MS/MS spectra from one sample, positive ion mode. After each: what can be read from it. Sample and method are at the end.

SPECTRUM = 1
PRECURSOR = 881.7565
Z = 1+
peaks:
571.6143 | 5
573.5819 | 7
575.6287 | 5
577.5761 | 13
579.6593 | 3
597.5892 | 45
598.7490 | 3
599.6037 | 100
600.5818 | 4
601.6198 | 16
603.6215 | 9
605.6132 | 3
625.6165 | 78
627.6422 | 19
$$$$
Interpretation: Ion formula C55H102NaO6+; adduct and structure open. A better scan would help confirm this. Elutes at 28.4 min.

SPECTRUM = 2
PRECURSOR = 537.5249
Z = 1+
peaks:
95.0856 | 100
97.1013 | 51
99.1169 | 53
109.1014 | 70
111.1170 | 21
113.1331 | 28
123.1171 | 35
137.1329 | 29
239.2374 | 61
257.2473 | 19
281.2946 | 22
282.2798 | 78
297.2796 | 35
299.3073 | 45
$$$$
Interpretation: Small ions: 137.1329 C10H17+, 123.1171 C9H15+, 113.1331 C8H17+, 111.1170 C8H15+, 109.1014 C8H13+, 99.1169 C7H15+, 97.1013 C7H13+, 95.0856 C7H11+. Formula: undetermined. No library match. Elutes at 28.6 min.

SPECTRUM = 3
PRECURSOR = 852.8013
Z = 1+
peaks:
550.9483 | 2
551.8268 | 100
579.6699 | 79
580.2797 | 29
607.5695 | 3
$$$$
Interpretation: Tentative composition C53H106NO6+. Some main peaks are unassigned, so the spectrum may be mixed. Elutes at 28.7 min.

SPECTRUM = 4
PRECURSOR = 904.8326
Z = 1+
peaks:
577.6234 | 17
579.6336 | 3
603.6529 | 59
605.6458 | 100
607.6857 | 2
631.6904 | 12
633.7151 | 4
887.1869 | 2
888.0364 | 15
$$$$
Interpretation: Ion formula C57H110NO6+; adduct and structure open. A better scan would help confirm this. Elutes at 28.7 min.

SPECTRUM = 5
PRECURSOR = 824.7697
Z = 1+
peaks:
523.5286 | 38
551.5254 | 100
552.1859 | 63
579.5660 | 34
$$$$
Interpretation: Tentative composition C51H102NO6+. Elutes at 28.3 min.

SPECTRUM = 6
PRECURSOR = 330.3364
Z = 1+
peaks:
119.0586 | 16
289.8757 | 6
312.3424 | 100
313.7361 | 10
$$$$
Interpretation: Tentative composition C20H44NO2+. Some main peaks are unassigned, so the spectrum may be mixed. Elutes at 28.3 min.

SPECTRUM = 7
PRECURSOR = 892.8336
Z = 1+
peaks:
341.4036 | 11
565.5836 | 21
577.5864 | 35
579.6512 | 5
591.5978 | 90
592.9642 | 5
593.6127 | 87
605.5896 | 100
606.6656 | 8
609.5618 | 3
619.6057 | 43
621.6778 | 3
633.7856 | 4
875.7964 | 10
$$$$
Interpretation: Tentative composition C56H110NO6+. Elutes at 28.8 min.

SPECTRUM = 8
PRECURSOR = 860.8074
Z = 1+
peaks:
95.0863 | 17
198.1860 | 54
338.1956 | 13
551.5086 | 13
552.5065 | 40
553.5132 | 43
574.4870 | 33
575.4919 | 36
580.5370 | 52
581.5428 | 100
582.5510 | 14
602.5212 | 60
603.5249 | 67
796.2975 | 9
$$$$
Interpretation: Tentative composition C55H106NO5+. A better scan would help confirm this. Elutes at 28.8 min.

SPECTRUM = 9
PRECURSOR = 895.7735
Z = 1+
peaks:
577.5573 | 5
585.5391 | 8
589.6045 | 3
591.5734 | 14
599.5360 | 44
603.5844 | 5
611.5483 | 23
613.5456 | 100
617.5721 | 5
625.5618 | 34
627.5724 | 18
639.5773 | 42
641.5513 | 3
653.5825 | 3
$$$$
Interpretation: Ion formula C56H104NaO6+; adduct and structure open. A better scan would help confirm this. Elutes at 28.5 min.

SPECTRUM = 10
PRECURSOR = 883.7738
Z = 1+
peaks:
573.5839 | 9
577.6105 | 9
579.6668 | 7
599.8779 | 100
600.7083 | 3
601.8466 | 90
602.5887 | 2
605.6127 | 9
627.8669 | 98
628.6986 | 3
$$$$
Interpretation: Ion formula C55H104NaO6+; adduct and structure open. A better scan would help confirm this. Some main peaks are unassigned, so the spectrum may be mixed. Elutes at 28.7 min.

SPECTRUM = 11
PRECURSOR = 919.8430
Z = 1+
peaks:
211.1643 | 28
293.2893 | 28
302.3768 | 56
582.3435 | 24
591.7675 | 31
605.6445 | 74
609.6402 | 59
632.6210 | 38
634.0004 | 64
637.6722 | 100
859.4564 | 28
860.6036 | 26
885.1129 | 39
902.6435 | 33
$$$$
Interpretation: Tentative composition C57H111N2O6+. This ion alone may not settle the call. Elutes at 28.7 min.

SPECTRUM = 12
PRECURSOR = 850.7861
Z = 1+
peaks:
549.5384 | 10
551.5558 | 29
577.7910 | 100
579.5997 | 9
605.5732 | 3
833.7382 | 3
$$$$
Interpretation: Tentative composition C53H104NO6+. A better scan would help confirm this. Some main peaks are unassigned, so the spectrum may be mixed. Elutes at 28.3 min.

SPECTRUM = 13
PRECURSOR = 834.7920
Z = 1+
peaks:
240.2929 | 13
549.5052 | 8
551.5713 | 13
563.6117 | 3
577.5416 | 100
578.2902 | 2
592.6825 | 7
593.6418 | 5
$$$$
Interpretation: Tentative composition C53H104NO5+. Confidence 0.79. Elutes at 28.9 min.

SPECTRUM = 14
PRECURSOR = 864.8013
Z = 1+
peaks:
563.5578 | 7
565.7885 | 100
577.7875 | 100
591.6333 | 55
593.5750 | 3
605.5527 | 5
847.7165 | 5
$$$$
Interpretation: Tentative composition C54H106NO6+. A better scan would help confirm this. Some main peaks are unassigned, so the spectrum may be mixed. Elutes at 28.4 min.

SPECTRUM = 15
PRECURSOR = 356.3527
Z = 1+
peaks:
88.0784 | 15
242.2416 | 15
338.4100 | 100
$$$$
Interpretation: Ion formula C22H46NO2+; adduct and structure open. Some main peaks are unassigned, so the spectrum may be mixed. Elutes at 28.5 min.

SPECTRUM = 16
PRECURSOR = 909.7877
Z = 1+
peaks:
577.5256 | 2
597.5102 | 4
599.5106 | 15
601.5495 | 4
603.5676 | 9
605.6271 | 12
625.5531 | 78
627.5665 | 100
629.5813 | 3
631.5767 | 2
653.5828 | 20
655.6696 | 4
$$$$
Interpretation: Ion formula C57H106NaO6+; adduct and structure open. A better scan would help confirm this. Elutes at 28.8 min.

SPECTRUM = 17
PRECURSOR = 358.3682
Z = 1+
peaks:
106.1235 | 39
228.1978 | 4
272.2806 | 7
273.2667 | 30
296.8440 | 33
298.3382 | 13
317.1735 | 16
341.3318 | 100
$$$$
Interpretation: Tentative composition C22H48NO2+. Elutes at 28.6 min.

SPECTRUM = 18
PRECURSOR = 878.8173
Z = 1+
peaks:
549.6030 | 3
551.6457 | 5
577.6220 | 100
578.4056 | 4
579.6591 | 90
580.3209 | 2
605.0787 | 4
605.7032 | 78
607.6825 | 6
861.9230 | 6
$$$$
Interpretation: Tentative composition C55H108NO6+. Elutes at 28.8 min.

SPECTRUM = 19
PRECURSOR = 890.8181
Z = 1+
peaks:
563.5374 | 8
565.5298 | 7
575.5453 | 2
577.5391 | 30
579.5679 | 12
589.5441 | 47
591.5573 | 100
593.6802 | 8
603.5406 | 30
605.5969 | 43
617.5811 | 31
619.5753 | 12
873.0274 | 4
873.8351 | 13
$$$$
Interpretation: Ion formula C56H108NO6+; adduct and structure open. Elutes at 28.6 min.

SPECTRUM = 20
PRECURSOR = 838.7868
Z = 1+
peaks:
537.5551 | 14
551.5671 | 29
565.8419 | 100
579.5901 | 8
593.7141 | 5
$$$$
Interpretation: Tentative composition C52H104NO6+. A better scan would help confirm this. Some main peaks are unassigned, so the spectrum may be mixed. Elutes at 28.4 min.

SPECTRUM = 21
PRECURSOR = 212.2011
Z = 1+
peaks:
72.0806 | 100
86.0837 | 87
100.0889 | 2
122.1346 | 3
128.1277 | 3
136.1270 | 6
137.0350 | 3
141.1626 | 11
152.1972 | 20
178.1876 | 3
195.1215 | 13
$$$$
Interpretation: Tentative composition C13H26NO+. Some main peaks are unassigned, so the spectrum may be mixed. Elutes at 28.9 min.

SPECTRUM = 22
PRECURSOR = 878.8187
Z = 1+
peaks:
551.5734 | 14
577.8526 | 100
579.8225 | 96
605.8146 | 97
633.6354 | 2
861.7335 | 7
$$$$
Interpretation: Tentative composition C55H108NO6+. Elutes at 28.6 min.

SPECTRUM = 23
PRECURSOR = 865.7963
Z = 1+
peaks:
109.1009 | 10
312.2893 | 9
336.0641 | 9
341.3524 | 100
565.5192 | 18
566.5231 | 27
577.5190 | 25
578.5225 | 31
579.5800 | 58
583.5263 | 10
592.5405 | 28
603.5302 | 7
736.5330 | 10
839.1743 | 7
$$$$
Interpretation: Tentative composition C53H105N2O6+. A better scan would help confirm this. Elutes at 28.3 min.

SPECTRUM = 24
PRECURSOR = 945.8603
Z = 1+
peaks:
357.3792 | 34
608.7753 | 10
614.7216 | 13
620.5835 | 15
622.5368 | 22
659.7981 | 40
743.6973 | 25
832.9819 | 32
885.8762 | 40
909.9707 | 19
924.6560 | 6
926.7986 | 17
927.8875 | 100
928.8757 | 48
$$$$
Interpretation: Tentative composition C59H113N2O6+. This ion alone may not settle the call. Elutes at 28.6 min.

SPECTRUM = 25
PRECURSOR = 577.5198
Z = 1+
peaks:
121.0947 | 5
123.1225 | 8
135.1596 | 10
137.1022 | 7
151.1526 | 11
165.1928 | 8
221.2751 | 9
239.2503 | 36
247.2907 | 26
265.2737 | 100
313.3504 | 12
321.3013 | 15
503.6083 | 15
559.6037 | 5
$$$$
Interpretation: Tentative composition C37H69O4+. A better scan would help confirm this. Some main peaks are unassigned, so the spectrum may be mixed. Elutes at 28.9 min.

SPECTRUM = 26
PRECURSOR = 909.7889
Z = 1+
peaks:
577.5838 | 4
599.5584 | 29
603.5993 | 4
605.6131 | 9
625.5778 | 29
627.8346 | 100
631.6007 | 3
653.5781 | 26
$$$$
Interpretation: Ion formula C57H106NaO6+; adduct and structure open. A better scan would help confirm this. Elutes at 28.6 min.

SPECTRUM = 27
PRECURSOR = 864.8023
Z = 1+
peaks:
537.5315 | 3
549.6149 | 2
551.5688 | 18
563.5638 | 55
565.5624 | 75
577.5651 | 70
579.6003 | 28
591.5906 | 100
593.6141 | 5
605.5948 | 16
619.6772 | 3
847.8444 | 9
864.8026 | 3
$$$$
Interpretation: Ion formula C54H106NO6+; adduct and structure open. A better scan would help confirm this. Elutes at 28.5 min.

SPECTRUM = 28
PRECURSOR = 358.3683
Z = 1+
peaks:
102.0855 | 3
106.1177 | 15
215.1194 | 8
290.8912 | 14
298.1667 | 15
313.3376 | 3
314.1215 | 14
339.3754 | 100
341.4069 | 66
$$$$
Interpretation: Tentative composition C22H48NO2+. Elutes at 28.9 min.

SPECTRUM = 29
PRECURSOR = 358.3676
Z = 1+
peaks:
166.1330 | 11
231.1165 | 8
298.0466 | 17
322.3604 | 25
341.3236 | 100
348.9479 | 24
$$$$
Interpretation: Tentative composition C22H48NO2+. A better scan would help confirm this. Elutes at 28.3 min.

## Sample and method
Organism or sample type: Homo sapiens
Acquired on: LTQ Orbitrap Velos
Study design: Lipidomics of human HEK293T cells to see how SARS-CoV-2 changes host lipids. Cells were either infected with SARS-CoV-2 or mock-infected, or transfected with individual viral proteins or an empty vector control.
Time: 48 h
Material: cells
Strain: HEK293T
Treatment: empty vector control (PLVX)
Title: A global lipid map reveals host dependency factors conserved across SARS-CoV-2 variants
